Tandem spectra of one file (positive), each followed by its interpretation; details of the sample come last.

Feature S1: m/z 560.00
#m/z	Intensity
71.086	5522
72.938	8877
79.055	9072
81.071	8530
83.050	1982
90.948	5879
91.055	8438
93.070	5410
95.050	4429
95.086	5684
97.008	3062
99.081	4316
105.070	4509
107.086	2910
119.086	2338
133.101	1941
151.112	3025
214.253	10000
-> Reads as inorganic or metal-containing ion. A better scan would help confirm this. Estimated probability 0.78. Eluted at 25.7 min.

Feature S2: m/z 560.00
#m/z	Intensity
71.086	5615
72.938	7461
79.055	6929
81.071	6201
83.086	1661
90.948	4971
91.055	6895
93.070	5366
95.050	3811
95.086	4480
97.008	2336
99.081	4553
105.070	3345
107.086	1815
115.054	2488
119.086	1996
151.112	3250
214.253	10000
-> Reads as inorganic or metal-containing ion. A better scan would help confirm this. Estimated probability 0.78. Eluted at 25.7 min.

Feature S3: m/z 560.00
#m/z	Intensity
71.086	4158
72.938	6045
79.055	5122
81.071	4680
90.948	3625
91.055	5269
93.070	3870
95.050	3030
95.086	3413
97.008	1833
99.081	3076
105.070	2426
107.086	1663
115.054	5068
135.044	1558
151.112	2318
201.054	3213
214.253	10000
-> Reads as inorganic or metal-containing ion. A better scan would help confirm this. Estimated probability 0.78. Eluted at 25.7 min.

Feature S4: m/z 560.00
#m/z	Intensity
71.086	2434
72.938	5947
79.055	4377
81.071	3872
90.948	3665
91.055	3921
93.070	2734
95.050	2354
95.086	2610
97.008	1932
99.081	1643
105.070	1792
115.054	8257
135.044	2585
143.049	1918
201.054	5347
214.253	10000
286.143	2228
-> Reads as inorganic or metal-containing ion. A better scan would help confirm this. Estimated probability 0.78. Eluted at 25.8 min.

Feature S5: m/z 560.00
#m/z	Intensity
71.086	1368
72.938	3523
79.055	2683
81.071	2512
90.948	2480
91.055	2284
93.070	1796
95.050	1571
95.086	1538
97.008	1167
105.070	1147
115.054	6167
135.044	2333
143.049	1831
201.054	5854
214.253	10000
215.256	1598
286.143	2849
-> Reads as inorganic or metal-containing ion. A better scan would help confirm this. Estimated probability 0.78. Eluted at 25.8 min.

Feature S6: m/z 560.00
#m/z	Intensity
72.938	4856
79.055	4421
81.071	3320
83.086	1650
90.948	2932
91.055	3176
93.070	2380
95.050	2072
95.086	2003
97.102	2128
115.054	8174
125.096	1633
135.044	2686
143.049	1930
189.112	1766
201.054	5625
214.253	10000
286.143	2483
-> Reads as inorganic or metal-containing ion. A better scan would help confirm this. Estimated probability 0.78. Eluted at 25.8 min.

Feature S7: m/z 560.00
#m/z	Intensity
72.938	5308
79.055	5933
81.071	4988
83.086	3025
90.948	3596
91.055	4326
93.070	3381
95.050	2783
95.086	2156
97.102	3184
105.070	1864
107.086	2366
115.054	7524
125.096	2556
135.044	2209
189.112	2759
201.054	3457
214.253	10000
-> Reads as inorganic or metal-containing ion. A better scan would help confirm this. Estimated probability 0.78. Eluted at 25.8 min.

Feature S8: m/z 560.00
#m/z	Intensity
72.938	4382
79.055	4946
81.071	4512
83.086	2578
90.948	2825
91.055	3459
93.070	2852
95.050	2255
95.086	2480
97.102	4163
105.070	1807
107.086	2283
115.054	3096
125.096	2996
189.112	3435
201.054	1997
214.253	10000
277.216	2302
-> Reads as inorganic or metal-containing ion. A better scan would help confirm this. Estimated probability 0.78. Eluted at 25.8 min.

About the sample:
Acquired on: Q Exactive
Sample metadata: material: sewage sludge
Project: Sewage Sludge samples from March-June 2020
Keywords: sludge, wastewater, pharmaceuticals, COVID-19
